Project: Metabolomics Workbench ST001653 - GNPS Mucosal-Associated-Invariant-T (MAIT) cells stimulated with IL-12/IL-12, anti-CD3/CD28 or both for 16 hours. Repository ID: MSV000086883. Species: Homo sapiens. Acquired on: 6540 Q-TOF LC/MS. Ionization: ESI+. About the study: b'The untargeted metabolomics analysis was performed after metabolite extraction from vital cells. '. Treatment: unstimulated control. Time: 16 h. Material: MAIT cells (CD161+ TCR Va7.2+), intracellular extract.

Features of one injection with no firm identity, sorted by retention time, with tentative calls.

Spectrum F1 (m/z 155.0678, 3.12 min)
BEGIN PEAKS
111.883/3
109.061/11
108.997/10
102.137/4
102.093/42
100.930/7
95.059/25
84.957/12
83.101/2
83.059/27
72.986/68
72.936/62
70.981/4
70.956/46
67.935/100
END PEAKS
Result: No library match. No formula scored well. Precursor loses CH2O2 to 109.061. Low-mass fragments fit 83.059 C4H7N2+.

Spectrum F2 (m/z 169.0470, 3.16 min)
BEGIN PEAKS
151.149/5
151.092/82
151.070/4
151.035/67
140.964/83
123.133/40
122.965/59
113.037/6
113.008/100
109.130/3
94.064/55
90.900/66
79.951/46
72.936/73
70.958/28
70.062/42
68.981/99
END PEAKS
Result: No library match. No formula scored well. Precursor loses H2O to 151.035.

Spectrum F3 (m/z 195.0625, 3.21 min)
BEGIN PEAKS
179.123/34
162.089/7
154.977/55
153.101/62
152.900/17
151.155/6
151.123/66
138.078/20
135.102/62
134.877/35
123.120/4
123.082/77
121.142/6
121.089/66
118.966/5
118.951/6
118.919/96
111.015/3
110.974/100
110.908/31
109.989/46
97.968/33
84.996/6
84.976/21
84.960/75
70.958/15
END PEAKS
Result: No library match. No formula scored well.

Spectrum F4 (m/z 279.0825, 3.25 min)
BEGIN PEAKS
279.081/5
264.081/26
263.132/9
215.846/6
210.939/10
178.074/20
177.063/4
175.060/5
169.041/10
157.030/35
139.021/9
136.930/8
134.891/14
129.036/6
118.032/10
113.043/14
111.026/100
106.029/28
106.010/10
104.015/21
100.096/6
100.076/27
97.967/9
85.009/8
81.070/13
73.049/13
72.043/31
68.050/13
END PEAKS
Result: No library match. No formula scored well. Low-mass fragments fit 81.070 C6H9+, 68.050 C4H6N+.

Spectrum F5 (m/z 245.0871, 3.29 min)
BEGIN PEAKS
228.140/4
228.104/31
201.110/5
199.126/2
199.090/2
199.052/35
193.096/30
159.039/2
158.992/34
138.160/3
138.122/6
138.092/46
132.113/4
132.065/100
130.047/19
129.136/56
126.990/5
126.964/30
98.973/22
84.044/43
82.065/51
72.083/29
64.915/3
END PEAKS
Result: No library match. No formula scored well. Low-mass fragments fit 132.065 C5H10NO3+, 84.044 C4H6NO+, 82.065 C5H8N+. Possible markers: 84.044 (glutamate or glutamine fragment).

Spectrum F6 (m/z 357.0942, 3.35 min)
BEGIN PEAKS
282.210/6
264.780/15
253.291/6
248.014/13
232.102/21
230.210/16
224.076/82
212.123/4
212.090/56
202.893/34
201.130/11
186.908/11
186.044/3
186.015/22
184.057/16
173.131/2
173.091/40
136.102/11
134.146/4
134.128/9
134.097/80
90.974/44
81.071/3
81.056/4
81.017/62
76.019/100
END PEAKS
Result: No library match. No formula scored well. Low-mass fragments fit 173.091 C7H13N2O3+, 134.128 C5H16N3O+, 134.097 C9H12N+.

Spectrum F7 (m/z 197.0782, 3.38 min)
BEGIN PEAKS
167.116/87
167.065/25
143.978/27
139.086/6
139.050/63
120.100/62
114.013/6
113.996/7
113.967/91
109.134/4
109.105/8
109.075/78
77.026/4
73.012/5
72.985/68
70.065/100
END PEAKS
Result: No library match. No formula scored well.

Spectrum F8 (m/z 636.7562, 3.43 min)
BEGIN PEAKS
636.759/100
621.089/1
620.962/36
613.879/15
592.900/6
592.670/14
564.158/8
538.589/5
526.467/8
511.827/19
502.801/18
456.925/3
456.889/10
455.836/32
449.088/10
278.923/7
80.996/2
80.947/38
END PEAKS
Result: Likely inorganic or metal-containing ion. Confidence 0.65.

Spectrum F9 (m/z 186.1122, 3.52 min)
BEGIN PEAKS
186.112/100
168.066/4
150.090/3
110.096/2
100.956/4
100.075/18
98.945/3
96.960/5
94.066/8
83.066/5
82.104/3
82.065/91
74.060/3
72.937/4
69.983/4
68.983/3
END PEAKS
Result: C9H16NO3+; most likely C9H15NO3 as [M+H]+. No structure assigned. Likely class: Carboxylic acids and derivatives. Confidence 0.87.
Chance of each structure for C9H15NO3 [M+H]+: 0.16 Ecgonine, CN1C2CCC1C(C(=O)O)C(O)C2; 0.04 COC(=O)C1CC2NC1CCC2O; 0.80 something else
Annotated peaks: 82.065: C5H8N+; 94.066: C6H8N+; 100.075: C5H10NO+; 186.112: C9H16NO3+ precursor

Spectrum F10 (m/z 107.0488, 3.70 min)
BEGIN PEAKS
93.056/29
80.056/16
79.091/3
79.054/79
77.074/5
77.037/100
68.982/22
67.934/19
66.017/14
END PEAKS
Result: Ion formula probably C7H7O+. This scan alone may not settle the call.

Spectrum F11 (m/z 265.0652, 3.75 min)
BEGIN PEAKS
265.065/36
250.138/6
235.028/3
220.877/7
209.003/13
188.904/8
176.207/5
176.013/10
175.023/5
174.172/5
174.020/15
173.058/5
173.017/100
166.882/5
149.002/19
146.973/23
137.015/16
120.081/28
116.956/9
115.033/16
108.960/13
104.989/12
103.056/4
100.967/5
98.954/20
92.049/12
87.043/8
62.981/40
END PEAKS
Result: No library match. No formula scored well. Precursor loses C4H8 to 209.003. Low-mass fragments fit 120.081 C8H10N+, 92.049 C6H6N+. Possible markers: 120.081 (phenylalanine immonium).

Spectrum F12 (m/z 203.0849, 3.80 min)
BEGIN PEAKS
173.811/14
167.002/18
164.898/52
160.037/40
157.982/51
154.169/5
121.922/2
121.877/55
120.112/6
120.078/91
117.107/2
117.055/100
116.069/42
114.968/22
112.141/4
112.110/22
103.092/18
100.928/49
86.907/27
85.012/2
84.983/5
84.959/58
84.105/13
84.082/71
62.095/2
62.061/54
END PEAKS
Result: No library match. No formula scored well. Low-mass fragments fit 62.061 C2H8NO+.

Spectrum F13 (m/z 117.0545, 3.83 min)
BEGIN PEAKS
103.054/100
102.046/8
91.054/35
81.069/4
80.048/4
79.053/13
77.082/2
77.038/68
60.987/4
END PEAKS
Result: C5H9O3+; most likely C5H8O3 as [M+H]+. No structure assigned. Much of the strong signal is not assigned to this ion.

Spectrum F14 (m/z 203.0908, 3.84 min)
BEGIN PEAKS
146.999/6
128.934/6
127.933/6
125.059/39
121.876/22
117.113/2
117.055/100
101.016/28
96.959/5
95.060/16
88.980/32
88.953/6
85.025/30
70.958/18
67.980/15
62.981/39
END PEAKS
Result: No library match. No formula scored well. Low-mass fragments fit 117.055 C5H9O3+, 95.060 C5H7N2+.

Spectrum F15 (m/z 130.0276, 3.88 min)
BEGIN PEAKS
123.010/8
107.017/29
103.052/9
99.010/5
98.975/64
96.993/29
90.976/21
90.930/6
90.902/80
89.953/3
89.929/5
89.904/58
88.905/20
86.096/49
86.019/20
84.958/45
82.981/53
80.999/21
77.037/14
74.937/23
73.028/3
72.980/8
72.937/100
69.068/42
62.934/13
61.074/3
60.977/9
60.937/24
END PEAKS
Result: Likely inorganic or metal-containing ion. Confidence 0.65.

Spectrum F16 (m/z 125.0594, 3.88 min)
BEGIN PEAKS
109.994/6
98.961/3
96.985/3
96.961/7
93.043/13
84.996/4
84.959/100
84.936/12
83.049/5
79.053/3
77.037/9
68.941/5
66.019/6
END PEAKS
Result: Ion formula probably C7H9O2+. Much of the strong signal is not assigned to this ion.

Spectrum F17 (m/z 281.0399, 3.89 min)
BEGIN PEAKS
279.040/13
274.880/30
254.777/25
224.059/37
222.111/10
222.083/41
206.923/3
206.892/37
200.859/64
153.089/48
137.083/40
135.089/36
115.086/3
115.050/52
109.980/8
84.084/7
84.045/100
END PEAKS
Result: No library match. No formula scored well. Low-mass fragments fit 84.045 C4H6NO+. Possible markers: 84.045 (glutamate or glutamine fragment).

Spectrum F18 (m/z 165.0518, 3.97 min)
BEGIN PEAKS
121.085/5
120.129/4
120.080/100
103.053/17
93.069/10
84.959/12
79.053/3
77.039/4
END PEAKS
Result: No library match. No formula scored well. Low-mass fragments fit 93.069 C7H9+.

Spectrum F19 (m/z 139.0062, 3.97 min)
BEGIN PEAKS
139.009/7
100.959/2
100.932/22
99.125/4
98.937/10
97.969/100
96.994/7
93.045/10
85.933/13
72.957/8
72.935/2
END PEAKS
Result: Likely inorganic or metal-containing ion. Confidence 0.65.
